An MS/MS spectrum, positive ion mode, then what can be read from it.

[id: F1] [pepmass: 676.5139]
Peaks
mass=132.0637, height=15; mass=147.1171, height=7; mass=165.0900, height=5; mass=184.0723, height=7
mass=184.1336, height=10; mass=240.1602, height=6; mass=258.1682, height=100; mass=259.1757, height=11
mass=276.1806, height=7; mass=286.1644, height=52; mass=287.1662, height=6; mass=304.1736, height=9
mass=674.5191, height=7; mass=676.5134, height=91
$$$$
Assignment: Ranked ion formulas (unconfirmed): C40H70NO7+ (score 0.51, explains 82%). If right, neutral C40H69NO7, [M+H]+. Assuming C40H70NO7+: main product ions: 304.1736 C14H26NO6+, 286.1644 C14H24NO5+, 276.1806 C13H26NO5+, 258.1682 C13H24NO4+, 240.1602 C13H22NO3+, 184.1336 C10H18NO2+, 165.0900 C10H13O2+, 147.1171 C11H15+, 132.0637 C5H10NO3+. Observed at 9.5 min.

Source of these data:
Species: Pseudomonas aeruginosa
Mass spectrometer: impact
Preparation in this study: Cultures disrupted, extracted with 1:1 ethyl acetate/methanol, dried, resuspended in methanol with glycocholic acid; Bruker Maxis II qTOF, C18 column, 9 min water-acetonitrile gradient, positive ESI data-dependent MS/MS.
Medium: Soothill artificial sputum medium
Setting: static 24-well plate, 37 C
Strain: PAO1
Time: 72 h
Porcine gastric mucin % w/v: 0.5
Data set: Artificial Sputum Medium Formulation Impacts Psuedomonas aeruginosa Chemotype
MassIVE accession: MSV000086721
